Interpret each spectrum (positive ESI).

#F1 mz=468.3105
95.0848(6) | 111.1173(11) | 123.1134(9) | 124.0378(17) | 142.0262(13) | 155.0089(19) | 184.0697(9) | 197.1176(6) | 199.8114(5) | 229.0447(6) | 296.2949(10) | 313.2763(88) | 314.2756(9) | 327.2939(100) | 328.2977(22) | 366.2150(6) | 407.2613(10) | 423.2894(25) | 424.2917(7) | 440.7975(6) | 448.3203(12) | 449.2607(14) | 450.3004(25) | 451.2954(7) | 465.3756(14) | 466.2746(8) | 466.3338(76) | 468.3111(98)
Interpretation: Small ions: 111.1173 C8H15+, 95.0848 C7H11+. No confident formula. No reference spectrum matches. RT = 7.9 min

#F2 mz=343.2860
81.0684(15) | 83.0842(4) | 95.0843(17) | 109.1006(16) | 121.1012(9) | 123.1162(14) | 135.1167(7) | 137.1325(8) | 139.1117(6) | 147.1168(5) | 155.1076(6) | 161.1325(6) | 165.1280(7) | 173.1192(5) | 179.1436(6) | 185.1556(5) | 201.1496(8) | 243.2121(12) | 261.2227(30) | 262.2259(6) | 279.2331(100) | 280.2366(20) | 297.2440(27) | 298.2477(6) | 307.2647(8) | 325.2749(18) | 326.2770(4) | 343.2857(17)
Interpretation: Tentative composition C20H39O4+. This scan alone may not settle the call. RT = 8.0 min

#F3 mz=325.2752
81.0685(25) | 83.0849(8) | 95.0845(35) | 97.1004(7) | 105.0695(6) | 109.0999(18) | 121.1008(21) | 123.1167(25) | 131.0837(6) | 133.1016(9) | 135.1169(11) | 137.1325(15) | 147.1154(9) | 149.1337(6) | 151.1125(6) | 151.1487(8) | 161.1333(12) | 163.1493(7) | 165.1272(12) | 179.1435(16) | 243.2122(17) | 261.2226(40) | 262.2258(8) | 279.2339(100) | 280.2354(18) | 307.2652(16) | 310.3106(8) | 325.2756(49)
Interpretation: Ion formula C20H37O3+; adduct and structure open. This scan alone may not settle the call. RT = 8.0 min

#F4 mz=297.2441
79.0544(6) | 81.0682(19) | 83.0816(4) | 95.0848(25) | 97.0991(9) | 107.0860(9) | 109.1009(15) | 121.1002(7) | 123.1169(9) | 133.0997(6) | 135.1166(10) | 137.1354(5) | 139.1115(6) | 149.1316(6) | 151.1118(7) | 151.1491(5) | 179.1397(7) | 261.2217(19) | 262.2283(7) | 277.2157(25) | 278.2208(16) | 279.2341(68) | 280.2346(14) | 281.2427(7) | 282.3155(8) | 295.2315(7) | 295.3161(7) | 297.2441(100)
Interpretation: Neutral losses: 2 H2O to 261.2217. Small ions: 151.1118 C10H15O+, 139.1115 C9H15O+, 135.1166 C10H15+, 123.1169 C9H15+, 109.1009 C8H13+, 107.0860 C8H11+, 95.0848 C7H11+, 79.0544 C6H7+. No confident formula. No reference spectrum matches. RT = 8.0 min

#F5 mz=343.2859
81.0692(16) [C6H9+] | 83.0460(4) | 83.0837(5) | 93.0682(5) | 95.0842(23) | 107.0856(6) [C8H11+] | 109.1005(14) [C8H13+] | 119.0846(6) [C9H11+] | 121.1016(14) [C9H13+] | 123.1167(19) [C9H15+] | 131.0842(8) | 135.1188(7) | 137.1318(6) [C10H17+] | 147.1178(7) | 159.1154(6) | 161.1339(5) | 165.1284(8) | 173.1185(6) | 261.2234(27) | 262.2254(10) | 279.2324(100) [C18H31O2+ (C2H8O2 lost)] | 280.2350(18) | 297.2440(24) | 298.2463(7) | 307.2642(8) | 324.2958(5) | 325.2757(14) | 343.2837(17) [C20H39O4+ precursor]
Interpretation: Tentative composition C20H39O4+. This scan alone may not settle the call. Estimated probability 0.80. RT = 7.9 min

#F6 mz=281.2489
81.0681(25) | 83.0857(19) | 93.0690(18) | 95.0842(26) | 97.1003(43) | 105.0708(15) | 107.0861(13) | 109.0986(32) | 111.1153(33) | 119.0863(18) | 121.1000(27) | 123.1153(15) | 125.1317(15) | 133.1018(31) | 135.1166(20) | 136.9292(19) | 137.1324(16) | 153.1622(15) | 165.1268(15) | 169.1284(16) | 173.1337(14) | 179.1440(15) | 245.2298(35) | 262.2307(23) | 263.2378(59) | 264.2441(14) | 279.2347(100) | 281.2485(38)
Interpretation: Ion formula C18H33O2+; adduct and structure open. RT = 7.9 min

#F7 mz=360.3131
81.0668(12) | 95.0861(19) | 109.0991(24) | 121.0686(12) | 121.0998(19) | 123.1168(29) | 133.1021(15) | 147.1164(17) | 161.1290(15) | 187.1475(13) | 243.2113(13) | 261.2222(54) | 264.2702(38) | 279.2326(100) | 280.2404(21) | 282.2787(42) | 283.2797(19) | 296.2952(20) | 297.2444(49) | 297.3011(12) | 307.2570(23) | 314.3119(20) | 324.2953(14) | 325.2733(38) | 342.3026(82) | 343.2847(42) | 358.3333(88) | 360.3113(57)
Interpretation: Tentative composition C20H42NO4+. This scan alone may not settle the call. RT = 7.9 min

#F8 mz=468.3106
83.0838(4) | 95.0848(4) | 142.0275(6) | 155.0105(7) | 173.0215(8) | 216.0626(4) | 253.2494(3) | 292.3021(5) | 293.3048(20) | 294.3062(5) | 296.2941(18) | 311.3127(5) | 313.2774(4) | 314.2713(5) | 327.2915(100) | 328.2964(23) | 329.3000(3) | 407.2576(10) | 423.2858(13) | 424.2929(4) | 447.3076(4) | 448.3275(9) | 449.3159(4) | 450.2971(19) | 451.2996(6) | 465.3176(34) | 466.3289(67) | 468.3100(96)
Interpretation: Ion formula C22H47NO7P+; adduct and structure open. This scan alone may not settle the call. RT = 8.0 min

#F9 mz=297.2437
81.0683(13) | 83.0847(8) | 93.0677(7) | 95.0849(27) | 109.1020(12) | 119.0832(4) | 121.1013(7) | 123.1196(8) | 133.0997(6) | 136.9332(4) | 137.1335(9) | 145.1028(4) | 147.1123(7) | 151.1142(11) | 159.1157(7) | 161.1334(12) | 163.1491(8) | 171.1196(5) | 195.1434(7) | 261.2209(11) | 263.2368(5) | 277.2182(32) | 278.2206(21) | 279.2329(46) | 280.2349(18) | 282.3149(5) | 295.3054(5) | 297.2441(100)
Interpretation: Neutral losses: H2O to 279.2329, 2 H2O to 261.2209. Small ions: 121.1013 C9H13+, 95.0849 C7H11+. No confident formula. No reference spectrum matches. RT = 8.0 min

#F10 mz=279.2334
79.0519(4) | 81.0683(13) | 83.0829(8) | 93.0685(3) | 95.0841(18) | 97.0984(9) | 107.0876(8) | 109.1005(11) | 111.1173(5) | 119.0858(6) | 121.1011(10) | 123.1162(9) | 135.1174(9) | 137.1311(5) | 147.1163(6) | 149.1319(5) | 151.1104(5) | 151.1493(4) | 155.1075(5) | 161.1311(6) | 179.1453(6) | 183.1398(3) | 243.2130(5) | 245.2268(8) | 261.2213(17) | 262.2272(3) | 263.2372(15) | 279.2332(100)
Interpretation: Neutral losses: H2O to 261.2213. Small ions: 121.1011 C9H13+, 119.0858 C9H11+, 111.1173 C8H15+. No confident formula. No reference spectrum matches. RT = 8.0 min

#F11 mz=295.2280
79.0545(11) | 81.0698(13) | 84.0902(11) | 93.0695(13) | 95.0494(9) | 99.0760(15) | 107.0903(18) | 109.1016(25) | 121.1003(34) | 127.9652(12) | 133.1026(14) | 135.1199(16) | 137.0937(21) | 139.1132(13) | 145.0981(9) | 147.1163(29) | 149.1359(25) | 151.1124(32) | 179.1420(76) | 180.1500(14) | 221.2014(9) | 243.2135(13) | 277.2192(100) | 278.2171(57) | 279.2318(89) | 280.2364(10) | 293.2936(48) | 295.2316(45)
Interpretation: Ion formula C18H31O3+; adduct and structure open. RT = 7.9 min

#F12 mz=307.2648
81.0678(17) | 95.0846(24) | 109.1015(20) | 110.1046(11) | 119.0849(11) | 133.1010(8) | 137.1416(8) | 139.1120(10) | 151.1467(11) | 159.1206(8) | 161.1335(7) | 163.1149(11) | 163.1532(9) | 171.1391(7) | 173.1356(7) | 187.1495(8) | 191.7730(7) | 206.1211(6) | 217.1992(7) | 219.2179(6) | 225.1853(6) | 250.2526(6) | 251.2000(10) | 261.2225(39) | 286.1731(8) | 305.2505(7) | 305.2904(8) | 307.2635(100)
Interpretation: Ion formula C20H35O2+; adduct and structure open. RT = 8.0 min

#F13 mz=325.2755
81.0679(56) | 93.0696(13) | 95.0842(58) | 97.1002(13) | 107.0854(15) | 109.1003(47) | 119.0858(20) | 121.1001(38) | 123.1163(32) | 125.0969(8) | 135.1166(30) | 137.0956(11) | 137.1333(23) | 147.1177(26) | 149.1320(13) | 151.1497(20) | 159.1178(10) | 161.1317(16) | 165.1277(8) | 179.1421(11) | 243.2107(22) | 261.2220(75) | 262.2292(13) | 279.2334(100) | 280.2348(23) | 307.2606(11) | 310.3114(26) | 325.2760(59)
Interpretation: Small ions: 165.1277 C11H17O+, 135.1166 C10H15+, 123.1163 C9H15+, 119.0858 C9H11+, 109.1003 C8H13+, 107.0854 C8H11+, 93.0696 C7H9+. No confident formula. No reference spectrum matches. RT = 7.9 min

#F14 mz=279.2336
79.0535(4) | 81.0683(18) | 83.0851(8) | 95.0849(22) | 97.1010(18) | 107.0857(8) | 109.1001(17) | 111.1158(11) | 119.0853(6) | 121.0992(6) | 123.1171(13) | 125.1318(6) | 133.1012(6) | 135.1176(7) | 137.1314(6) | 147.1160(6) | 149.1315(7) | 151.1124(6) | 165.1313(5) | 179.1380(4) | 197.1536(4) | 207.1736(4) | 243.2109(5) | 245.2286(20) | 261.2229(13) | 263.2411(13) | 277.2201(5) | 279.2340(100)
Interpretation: Neutral losses: 2 H2O to 243.2109. Small ions: 133.1012 C10H13+, 123.1171 C9H15+, 119.0853 C9H11+, 107.0857 C8H11+, 97.1010 C7H13+, 79.0535 C6H7+. No confident formula. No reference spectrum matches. RT = 8.0 min

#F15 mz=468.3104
83.0866(7) | 95.0843(10) | 119.0871(5) | 155.0093(24) [C3H8O5P+] | 184.0741(6) | 186.1314(5) | 216.0630(6) [C5H15NO6P+] | 221.2337(5) | 235.1741(5) | 296.2963(18) | 313.2746(71) [C19H37O3+ (C3H10NO4P lost)] | 314.2761(27) | 327.2899(100) [C20H39O3+ (C2H8NO4P lost)] | 328.2940(24) | 381.3681(5) | 407.2598(11) | 409.3498(5) | 425.3119(6) | 435.1668(5) | 449.2681(12) | 450.2963(21) [C22H45NO6P+ (H2O lost)] | 451.3117(9) | 465.2889(5) | 466.2462(6) | 466.3316(24) | 466.3684(6) | 466.4062(5) | 468.3079(91) [C22H47NO7P+ precursor]
Interpretation: Ion formula C22H47NO7P+; adduct and structure open. Class: Glycerophospholipids. This scan alone may not settle the call. Estimated probability 0.97. RT = 7.9 min

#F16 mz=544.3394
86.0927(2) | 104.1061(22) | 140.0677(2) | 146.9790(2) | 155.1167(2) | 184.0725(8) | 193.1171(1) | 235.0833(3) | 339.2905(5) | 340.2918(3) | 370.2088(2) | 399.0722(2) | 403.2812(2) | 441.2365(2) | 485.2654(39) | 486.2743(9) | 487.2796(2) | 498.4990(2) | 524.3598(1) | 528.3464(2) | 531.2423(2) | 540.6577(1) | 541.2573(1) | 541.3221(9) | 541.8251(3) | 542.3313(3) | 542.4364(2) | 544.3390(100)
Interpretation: Ion formula C26H52NNaO7P+; adduct and structure open. RT = 7.9 min

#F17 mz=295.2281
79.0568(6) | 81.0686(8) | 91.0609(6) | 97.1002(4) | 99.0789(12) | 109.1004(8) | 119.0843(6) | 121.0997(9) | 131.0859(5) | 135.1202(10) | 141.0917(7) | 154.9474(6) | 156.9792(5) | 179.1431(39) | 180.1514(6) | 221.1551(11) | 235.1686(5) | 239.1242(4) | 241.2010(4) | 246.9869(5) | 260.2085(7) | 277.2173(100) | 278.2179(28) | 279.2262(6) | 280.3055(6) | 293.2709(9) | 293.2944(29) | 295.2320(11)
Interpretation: Ion formula C18H31O3+; adduct and structure open. RT = 7.9 min

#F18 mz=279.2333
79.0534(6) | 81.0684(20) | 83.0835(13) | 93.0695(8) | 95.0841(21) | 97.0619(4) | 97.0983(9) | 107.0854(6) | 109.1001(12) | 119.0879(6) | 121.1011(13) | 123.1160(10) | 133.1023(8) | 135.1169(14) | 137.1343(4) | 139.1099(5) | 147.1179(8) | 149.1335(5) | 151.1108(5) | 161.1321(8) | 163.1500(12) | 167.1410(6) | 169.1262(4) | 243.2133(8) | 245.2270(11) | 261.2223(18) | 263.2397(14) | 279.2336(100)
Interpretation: Neutral losses: H2O to 261.2223. Small ions: 161.1321 C12H17+, 135.1169 C10H15+, 121.1011 C9H13+, 107.0854 C8H11+, 93.0695 C7H9+, 79.0534 C6H7+. No confident formula. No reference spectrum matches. RT = 8.0 min

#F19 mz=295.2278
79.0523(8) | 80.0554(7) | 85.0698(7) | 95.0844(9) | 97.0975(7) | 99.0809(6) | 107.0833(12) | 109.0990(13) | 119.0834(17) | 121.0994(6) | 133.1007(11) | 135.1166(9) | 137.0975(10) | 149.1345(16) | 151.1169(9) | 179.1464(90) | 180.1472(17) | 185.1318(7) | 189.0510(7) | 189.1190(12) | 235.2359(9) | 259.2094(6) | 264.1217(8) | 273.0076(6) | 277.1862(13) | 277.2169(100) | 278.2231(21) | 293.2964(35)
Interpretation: Ion formula C18H31O3+; adduct and structure open. This scan alone may not settle the call. Some main peaks are unassigned, so the spectrum may be mixed. RT = 7.9 min

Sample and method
Organism: Mus musculus
Mass spectrometer: maXis
Health: no IgA
Time: 6 months
Treatment: normal chow diet
Strain: C57Bl/6
Method: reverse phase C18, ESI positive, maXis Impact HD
Material: feces
Extract: ethanol-water (9:1)
Genotype: Iga knockout
Antibiotics: none
Title: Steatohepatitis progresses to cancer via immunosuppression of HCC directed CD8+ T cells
